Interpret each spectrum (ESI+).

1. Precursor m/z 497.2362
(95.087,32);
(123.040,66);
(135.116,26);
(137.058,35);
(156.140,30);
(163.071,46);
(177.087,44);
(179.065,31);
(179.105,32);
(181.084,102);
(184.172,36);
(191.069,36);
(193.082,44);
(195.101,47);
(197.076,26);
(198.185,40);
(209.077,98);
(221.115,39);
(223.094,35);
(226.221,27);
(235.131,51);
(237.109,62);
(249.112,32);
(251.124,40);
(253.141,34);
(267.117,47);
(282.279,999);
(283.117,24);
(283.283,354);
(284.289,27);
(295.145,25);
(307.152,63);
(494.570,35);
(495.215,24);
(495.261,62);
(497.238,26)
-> The ion is C23H38NaO10+. This scan alone may not settle the call. Much of the strong signal is not assigned to this ion. tR 10.3 min.

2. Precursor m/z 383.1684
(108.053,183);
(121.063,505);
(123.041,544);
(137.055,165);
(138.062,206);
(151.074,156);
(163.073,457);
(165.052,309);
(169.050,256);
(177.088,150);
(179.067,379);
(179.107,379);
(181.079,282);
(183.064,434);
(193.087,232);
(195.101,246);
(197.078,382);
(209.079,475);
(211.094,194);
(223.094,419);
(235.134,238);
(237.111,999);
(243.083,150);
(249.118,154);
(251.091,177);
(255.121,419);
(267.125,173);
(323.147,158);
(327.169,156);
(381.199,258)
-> Ion C17H28NaO8+, likely [M+Na]+ of C17H28O8; structure open. tR 10.7 min.
Annotated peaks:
- m/z 121.063 C6H10NaO+
- m/z 123.041 C5H8NaO2+
- m/z 163.073 C8H12NaO2+
- m/z 165.052 C7H10NaO3+
- m/z 177.088 C9H14NaO2+
- m/z 179.067 C8H12NaO3+
- m/z 179.107 C11H15O2+
- m/z 183.064 C9H11O4+
- m/z 195.101 C11H15O3+ loss of C6H13NaO5
- m/z 197.078 C8H14NaO4+ loss of C9H14O4
- m/z 211.094 C9H16NaO4+ loss of C8H12O4
- m/z 223.094 C10H16NaO4+ loss of C7H12O4
- m/z 237.111 C13H17O4+ loss of C4H11NaO4
- m/z 243.083 C9H16NaO6+ loss of C8H12O2
- m/z 255.121 C13H19O5+ loss of C4H9NaO3

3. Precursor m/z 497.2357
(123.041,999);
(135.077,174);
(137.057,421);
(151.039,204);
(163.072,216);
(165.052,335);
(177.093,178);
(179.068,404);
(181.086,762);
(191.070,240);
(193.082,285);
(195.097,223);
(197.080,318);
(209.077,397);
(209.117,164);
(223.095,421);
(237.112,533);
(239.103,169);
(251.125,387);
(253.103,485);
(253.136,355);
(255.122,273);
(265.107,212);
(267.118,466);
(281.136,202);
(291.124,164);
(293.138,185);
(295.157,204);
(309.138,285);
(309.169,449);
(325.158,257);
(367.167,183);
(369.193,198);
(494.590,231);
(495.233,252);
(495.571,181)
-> Ion C23H38NaO10+, likely [M+Na]+ of C23H38O10; structure open. This scan alone may not settle the call. tR 10.7 min.
Annotated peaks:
- m/z 123.041 C5H8NaO2+
- m/z 135.077 C7H12NaO+
- m/z 137.057 C6H10NaO2+
- m/z 151.039 C8H7O3+
- m/z 163.072 C8H12NaO2+
- m/z 165.052 C7H10NaO3+
- m/z 179.068 C8H12NaO3+
- m/z 181.086 C10H13O3+
- m/z 191.070 C11H11O3+
- m/z 193.082 C9H14NaO3+
- m/z 197.080 C10H13O4+
- m/z 209.077 C9H14NaO4+
- m/z 209.117 C12H17O3+
- m/z 223.095 C12H15O4+
- m/z 237.112 C13H17O4+
- m/z 251.125 C12H20NaO4+
- m/z 253.103 C11H18NaO5+
- m/z 255.122 C13H19O5+
- m/z 265.107 C14H17O5+
- m/z 293.138 C16H21O5+
- m/z 309.169 C17H25O5+ loss of C6H13NaO5

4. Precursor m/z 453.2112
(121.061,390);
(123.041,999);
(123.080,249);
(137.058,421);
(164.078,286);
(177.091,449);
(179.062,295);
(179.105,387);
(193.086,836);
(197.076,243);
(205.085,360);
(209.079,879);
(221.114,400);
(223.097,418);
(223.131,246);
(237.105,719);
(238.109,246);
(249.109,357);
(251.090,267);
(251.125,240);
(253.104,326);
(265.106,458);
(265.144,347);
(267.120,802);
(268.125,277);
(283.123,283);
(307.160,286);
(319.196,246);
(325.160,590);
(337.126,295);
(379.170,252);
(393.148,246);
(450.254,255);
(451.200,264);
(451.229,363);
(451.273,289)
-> Best ion formula, uncertain: C21H34NaO9+. This scan alone may not settle the call. tR 10.8 min.
Annotated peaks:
- m/z 123.041 C5H8NaO2+
- m/z 123.080 C8H11O+
- m/z 137.058 C8H9O2+
- m/z 177.091 C11H13O2+
- m/z 179.105 C11H15O2+
- m/z 193.086 C11H13O3+
- m/z 205.085 C12H13O3+
- m/z 221.114 C11H18NaO3+
- m/z 223.131 C11H20NaO3+
- m/z 249.109 C12H18NaO4+
- m/z 251.090 C13H15O5+
- m/z 251.125 C12H20NaO4+
- m/z 253.104 C11H18NaO5+
- m/z 265.106 C14H17O5+ loss of C7H17NaO4
- m/z 267.120 C12H20NaO5+ loss of C9H14O4
- m/z 325.160 C15H26NaO6+ loss of C6H8O3
- m/z 337.126 C15H22NaO7+ loss of C6H12O2
- m/z 379.170 C18H28NaO7+ loss of C3H6O2

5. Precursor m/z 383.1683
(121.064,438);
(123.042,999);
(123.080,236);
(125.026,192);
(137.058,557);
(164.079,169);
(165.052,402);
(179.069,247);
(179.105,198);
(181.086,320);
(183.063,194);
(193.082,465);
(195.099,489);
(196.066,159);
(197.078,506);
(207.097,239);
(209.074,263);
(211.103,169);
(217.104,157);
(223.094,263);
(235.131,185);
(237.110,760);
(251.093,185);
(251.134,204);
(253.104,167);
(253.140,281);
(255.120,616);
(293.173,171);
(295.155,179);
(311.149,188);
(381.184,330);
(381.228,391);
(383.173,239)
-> Ion C17H28NaO8+, likely [M+Na]+ of C17H28O8; structure open. This scan alone may not settle the call. tR 11.0 min.
Annotated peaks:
- m/z 121.064 C8H9O+
- m/z 123.042 C5H8NaO2+
- m/z 123.080 C8H11O+
- m/z 165.052 C7H10NaO3+
- m/z 181.086 C10H13O3+
- m/z 183.063 C7H12NaO4+
- m/z 193.082 C9H14NaO3+ loss of C8H14O5
- m/z 195.099 C9H16NaO3+ loss of C8H12O5
- m/z 197.078 C8H14NaO4+ loss of C9H14O4
- m/z 217.104 C8H18NaO5+ loss of C9H10O3
- m/z 223.094 C10H16NaO4+ loss of C7H12O4
- m/z 235.131 C12H20NaO3+ loss of C5H8O5
- m/z 237.110 C11H18NaO4+ loss of C6H10O4
- m/z 253.104 C11H18NaO5+ loss of C6H10O3
- m/z 253.140 C12H22NaO4+ loss of C5H6O4
- m/z 255.120 C11H20NaO5+ loss of C6H8O3
- m/z 311.149 C16H23O6+ loss of CH5NaO2

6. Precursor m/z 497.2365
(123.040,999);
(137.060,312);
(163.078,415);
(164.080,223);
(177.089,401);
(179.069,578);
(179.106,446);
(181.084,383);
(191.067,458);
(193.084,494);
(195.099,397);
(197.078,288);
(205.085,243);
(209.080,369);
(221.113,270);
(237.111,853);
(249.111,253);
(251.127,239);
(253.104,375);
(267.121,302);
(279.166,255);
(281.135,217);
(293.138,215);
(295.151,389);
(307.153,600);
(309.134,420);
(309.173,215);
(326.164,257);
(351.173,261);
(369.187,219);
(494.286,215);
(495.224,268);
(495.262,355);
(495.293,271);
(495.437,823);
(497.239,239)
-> Best ion formula, uncertain: C23H38NaO10+. This scan alone may not settle the call. tR 11.2 min.
Annotated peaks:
- m/z 123.040 C5H8NaO2+
- m/z 137.060 C8H9O2+
- m/z 177.089 C9H14NaO2+
- m/z 179.069 C10H11O3+
- m/z 179.106 C11H15O2+
- m/z 191.067 C9H12NaO3+
- m/z 193.084 C11H13O3+
- m/z 195.099 C9H16NaO3+
- m/z 197.078 C8H14NaO4+
- m/z 205.085 C12H13O3+
- m/z 209.080 C11H13O4+
- m/z 221.113 C11H18NaO3+
- m/z 237.111 C13H17O4+
- m/z 249.111 C14H17O4+
- m/z 251.127 C14H19O4+
- m/z 253.104 C11H18NaO5+
- m/z 281.135 C13H22NaO5+
- m/z 293.138 C16H21O5+
- m/z 295.151 C14H24NaO5+
- m/z 307.153 C17H23O5+ loss of C6H15NaO5
- m/z 309.134 C16H21O6+ loss of C7H17NaO4
- m/z 369.187 C17H30NaO7+ loss of C6H8O3
- m/z 497.239 C23H38NaO10+ precursor

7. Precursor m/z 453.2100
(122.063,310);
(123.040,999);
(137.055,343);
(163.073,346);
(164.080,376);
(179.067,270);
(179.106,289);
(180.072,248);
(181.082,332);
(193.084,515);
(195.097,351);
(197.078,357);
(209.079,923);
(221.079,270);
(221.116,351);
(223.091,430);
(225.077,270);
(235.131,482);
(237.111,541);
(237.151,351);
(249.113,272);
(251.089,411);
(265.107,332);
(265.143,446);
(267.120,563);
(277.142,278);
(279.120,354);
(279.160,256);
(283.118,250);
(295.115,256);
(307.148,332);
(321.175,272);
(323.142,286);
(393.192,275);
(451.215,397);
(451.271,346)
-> Ion C21H34NaO9+, likely [M+Na]+ of C21H34O9; structure open. tR 11.3 min.
Annotated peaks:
- m/z 163.073 C8H12NaO2+
- m/z 179.067 C8H12NaO3+
- m/z 179.106 C11H15O2+
- m/z 181.082 C8H14NaO3+
- m/z 193.084 C9H14NaO3+
- m/z 197.078 C8H14NaO4+
- m/z 209.079 C9H14NaO4+
- m/z 221.079 C10H14NaO4+
- m/z 221.116 C13H17O3+
- m/z 237.111 C13H17O4+
- m/z 251.089 C11H16NaO5+
- m/z 265.107 C14H17O5+ loss of C7H17NaO4
- m/z 265.143 C15H21O4+ loss of C6H13NaO5
- m/z 267.120 C12H20NaO5+ loss of C9H14O4
- m/z 277.142 C16H21O4+ loss of C5H13NaO5
- m/z 279.120 C13H20NaO5+ loss of C8H14O4

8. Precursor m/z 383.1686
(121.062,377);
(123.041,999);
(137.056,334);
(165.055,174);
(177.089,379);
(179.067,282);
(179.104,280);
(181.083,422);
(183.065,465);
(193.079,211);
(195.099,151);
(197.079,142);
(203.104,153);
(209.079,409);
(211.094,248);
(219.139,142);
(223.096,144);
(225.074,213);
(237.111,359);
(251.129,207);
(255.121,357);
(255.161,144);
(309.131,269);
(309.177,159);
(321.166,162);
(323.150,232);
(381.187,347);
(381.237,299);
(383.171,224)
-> Best ion formula, uncertain: C17H28NaO8+. tR 11.5 min.
Annotated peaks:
- m/z 121.062 C6H10NaO+
- m/z 123.041 C5H8NaO2+
- m/z 137.056 C6H10NaO2+
- m/z 177.089 C9H14NaO2+
- m/z 179.067 C8H12NaO3+
- m/z 179.104 C9H16NaO2+
- m/z 181.083 C8H14NaO3+
- m/z 183.065 C9H11O4+
- m/z 195.099 C9H16NaO3+ loss of C8H12O5
- m/z 203.104 C11H16NaO2+ loss of C6H12O6
- m/z 209.079 C9H14NaO4+ loss of C8H14O4
- m/z 211.094 C9H16NaO4+ loss of C8H12O4
- m/z 223.096 C12H15O4+ loss of C5H13NaO4
- m/z 225.074 C11H13O5+ loss of C6H15NaO3
- m/z 237.111 C13H17O4+ loss of C4H11NaO4
- m/z 255.121 C13H19O5+ loss of C4H9NaO3
- m/z 309.131 C14H22NaO6+ loss of C3H6O2
- m/z 321.166 C16H26NaO5+ loss of CH2O3
- m/z 383.171 C17H28NaO8+ precursor

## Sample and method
Instrument: maXis
Sample: material: synthetic N-acyl amide mixture from C13:1 fatty acid; run type: standard; method: LC-MS/MS positive mode, maXis Q-ToF
Data set: Synthetic mixtures of acyl amides
